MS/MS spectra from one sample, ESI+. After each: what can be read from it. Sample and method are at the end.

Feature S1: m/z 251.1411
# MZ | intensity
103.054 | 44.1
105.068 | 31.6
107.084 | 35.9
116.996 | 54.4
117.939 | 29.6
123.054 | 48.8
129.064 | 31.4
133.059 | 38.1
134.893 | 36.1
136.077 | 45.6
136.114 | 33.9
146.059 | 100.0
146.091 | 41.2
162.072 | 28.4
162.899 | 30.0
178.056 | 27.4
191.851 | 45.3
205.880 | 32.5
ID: Ion formula probably C13H19N2O3+. The call may need more than this one scan. Some main peaks are unassigned, so the spectrum may be mixed. Retention time: 241 s.

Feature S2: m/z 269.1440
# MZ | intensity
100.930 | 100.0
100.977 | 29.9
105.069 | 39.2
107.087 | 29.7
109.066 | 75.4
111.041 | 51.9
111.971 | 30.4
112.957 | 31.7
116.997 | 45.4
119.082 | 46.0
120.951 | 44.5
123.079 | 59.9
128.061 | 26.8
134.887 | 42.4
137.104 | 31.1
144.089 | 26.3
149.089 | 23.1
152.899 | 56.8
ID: Low-mass fragments fit 107.087 C8H11+. Retention time: 243 s.

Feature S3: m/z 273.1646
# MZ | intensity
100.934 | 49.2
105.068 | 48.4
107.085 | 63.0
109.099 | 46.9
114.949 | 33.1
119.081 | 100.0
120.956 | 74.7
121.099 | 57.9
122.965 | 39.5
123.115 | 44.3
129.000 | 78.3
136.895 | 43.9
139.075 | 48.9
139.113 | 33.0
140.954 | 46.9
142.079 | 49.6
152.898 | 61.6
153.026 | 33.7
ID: Low-mass fragments fit 139.113 C9H15O+. Retention time: 244 s.

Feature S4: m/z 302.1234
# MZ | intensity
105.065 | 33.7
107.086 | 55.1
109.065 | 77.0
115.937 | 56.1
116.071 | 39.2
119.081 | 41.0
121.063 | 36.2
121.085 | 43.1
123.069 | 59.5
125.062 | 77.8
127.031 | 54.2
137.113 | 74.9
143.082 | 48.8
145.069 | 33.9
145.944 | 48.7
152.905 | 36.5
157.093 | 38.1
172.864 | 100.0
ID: Low-mass fragments fit 121.085 C5H13O3+, 119.081 C4H11N2O2+, 116.071 C5H10NO2+, 107.086 C8H11+, 105.065 C3H9N2O2+. Retention time: 246 s.

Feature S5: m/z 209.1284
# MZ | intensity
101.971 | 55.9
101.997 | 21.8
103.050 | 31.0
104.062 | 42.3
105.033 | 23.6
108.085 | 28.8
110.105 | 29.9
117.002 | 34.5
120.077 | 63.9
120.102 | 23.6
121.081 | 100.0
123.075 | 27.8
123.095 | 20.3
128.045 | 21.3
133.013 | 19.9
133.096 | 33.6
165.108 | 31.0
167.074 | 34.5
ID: Ion formula probably C11H17N2O2+. Some main peaks are unassigned, so the spectrum may be mixed. Retention time: 247 s.

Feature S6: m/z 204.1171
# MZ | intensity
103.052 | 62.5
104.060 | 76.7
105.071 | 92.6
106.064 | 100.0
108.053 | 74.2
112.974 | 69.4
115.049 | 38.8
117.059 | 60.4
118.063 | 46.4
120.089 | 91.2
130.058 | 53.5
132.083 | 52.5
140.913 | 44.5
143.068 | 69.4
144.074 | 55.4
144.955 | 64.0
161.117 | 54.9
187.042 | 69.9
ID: No confident match or formula. Retention time: 251 s.

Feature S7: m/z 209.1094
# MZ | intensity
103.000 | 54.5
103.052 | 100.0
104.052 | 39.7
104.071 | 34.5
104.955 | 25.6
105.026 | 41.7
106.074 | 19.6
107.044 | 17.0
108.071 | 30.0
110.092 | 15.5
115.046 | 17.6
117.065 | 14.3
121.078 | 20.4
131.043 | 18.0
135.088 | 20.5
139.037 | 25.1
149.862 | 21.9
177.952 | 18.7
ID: No confident match or formula. Retention time: 256 s.

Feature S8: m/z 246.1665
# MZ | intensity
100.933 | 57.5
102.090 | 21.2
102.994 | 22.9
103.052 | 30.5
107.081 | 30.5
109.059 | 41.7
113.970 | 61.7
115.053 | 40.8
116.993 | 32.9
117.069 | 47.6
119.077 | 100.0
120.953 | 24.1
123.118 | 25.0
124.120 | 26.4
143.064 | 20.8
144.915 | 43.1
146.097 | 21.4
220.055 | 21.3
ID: Low-mass fragments fit 123.118 C9H15+. Retention time: 257 s.

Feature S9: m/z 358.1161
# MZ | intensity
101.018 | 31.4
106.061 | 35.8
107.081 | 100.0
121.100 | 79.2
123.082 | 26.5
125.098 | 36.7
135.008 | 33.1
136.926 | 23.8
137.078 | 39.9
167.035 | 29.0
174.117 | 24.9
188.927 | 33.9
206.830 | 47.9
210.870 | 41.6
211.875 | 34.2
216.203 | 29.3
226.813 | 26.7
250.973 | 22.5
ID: Low-mass fragments fit 107.081 C3H11N2O2+. Retention time: 260 s.

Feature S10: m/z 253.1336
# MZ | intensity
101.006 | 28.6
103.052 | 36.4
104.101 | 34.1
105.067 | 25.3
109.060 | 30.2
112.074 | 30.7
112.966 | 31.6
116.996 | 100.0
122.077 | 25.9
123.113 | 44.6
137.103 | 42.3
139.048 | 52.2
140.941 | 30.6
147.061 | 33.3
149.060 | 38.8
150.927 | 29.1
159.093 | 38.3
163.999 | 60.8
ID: Unassigned. Retention time: 262 s.

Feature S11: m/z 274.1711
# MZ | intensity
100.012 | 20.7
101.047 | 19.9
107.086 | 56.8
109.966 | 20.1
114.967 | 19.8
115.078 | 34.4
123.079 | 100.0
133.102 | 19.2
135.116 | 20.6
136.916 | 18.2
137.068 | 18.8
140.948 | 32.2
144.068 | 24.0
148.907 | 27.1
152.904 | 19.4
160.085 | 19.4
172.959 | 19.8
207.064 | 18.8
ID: Unknown. Retention time: 268 s.

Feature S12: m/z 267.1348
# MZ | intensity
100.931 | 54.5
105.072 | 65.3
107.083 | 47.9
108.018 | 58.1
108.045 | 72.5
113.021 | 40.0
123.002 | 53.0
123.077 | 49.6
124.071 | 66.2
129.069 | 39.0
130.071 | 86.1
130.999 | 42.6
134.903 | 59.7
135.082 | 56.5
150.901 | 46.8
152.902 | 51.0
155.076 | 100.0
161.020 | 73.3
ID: Low-mass fragments fit 108.045 C6H6NO+. Retention time: 277 s.

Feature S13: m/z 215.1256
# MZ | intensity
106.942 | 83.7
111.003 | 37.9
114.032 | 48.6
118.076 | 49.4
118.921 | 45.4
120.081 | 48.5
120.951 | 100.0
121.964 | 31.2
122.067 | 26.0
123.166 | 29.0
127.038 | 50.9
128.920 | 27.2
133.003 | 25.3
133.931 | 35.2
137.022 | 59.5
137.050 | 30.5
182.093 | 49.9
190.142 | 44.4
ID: Low-mass fragments fit 120.081 C8H10N+. Retention time: 279 s.

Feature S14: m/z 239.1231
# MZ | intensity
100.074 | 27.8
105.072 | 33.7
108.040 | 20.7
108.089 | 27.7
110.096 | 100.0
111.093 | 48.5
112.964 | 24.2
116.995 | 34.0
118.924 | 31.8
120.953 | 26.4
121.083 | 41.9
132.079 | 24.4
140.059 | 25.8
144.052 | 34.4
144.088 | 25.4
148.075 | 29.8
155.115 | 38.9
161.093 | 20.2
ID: Low-mass fragments fit 111.093 C6H11N2+. Retention time: 280 s.

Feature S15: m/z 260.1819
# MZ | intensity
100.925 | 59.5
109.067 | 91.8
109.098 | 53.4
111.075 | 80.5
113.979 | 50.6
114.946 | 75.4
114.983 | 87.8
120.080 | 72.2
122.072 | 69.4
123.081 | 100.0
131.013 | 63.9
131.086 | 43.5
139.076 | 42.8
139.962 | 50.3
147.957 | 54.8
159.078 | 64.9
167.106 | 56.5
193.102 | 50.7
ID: Unassigned. Retention time: 281 s.

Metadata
Listed for the study as a whole: rat, mouse
Mass spectrometer: 6530 QTOF/MS
Preparation in this study: Plasma samples from orally dosed animals analysed by LC-MS/MS on an Agilent 6530 QTOF.
Run details: time: 4 h; material: plasma
Data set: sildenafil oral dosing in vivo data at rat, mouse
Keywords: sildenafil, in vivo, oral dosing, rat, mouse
